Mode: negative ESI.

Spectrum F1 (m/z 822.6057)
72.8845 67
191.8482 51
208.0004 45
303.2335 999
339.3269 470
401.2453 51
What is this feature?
Ion C47H85NO8P-, likely [M-H]- of C47H86NO8P; structure open. Class: Glycerophospholipids.
Peaks:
m/z 401.2453 C21H38O5P-
m/z 339.3269 C22H43O2-
m/z 303.2335 C20H31O2-

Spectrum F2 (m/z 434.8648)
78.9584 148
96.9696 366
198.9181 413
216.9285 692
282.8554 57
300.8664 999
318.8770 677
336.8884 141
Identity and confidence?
Reads as inorganic or metal-containing ion.

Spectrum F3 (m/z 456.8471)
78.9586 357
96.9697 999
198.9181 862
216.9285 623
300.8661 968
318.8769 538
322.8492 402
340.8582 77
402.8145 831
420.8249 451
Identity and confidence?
Reads as inorganic or metal-containing ion.

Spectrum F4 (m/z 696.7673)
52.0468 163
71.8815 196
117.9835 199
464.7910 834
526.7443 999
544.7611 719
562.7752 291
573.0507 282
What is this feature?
Reads as inorganic or metal-containing ion.

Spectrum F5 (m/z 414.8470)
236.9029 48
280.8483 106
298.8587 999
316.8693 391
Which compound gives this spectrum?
Reads as inorganic or metal-containing ion.

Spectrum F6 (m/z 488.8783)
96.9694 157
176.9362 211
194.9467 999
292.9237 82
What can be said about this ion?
Reads as inorganic or metal-containing ion.

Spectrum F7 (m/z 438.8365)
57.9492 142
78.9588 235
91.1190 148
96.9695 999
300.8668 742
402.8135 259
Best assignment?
Reads as inorganic or metal-containing ion.

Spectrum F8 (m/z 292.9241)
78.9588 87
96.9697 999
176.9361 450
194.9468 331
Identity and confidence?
Reads as inorganic or metal-containing ion.

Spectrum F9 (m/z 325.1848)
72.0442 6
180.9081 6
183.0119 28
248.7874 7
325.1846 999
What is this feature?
Tentative composition C18H29O3S-.
Peaks:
m/z 325.1846 C18H29O3S- (precursor)
m/z 183.0119 C8H7O3S-
Structure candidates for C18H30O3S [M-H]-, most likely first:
Dodecylbenzenesulfonic acid, CCCCCCCCCCCCc1ccc(S(=O)(=O)O)cc1, p=0.30
not listed, p=0.70

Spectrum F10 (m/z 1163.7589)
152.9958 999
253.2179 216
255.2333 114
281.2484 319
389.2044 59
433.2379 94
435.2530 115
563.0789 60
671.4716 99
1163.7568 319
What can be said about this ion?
Tentative composition C61H113O16P2-.
Peaks:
m/z 1163.7568 C61H113O16P2- (precursor)
m/z 281.2484 C18H33O2-
m/z 255.2333 C16H31O2-
m/z 253.2179 C16H29O2-
m/z 152.9958 C3H6O5P-
Structure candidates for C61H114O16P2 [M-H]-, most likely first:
CCCCCCC=CCCCCCCCC(=O)OCC(COP(=O)(O)OCC(O)COP(=O)(O)OCC(O)COC(=O)CCCCCCCC=CCCCCCCCC)OC(=O)CCCCCCCC=CCCCCCCCC, p=0.08
CCCCCCC=CCCCCCCCC(=O)OC(COC(=O)CCCCCCCC=CCCCCCCCC)COP(=O)(O)OCC(O)COP(=O)(O)OCC(O)COC(=O)CCCCCCCC=CCCCCCCCC, p=0.06
not listed, p=0.86

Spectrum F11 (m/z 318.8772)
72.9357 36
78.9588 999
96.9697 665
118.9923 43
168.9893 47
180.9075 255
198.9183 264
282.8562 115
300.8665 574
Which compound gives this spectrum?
Reads as inorganic or metal-containing ion.

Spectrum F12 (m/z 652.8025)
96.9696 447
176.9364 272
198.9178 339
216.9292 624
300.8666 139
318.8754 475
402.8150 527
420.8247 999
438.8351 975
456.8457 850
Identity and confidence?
Reads as inorganic or metal-containing ion.

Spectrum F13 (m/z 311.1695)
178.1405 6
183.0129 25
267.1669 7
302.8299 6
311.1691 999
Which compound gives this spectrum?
Tentative composition C17H27O3S-.
Peaks:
m/z 311.1691 C17H27O3S- (precursor)
m/z 183.0129 C8H7O3S-
Structure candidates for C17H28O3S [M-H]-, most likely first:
4-undecylbenzenesulfonic acid, CCCCCCCCCCCc1ccc(S(=O)(=O)O)cc1, p=0.12
4-undecan-3-ylbenzenesulfonic acid, CCCCCCCCC(CC)c1ccc(S(=O)(=O)O)cc1, p=0.06
C11-LAS, CCCCCCC(CCCC)c1ccc(S(=O)(=O)O)cc1, p=0.04
not listed, p=0.78

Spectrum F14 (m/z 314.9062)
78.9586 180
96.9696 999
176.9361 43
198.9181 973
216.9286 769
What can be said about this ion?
Reads as inorganic or metal-containing ion.

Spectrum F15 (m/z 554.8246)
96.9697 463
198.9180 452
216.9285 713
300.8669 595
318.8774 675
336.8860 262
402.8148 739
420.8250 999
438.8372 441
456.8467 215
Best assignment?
Reads as inorganic or metal-containing ion.

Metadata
Organism: Homo sapiens
Instrument: Thermo Q Exactive Orbitrap
Method: negative polarity, reversed-phase C18
Strain: LNCaP AI
Extract: butanol-methanol (1:1)
Material: LNCaP AI cells
Sample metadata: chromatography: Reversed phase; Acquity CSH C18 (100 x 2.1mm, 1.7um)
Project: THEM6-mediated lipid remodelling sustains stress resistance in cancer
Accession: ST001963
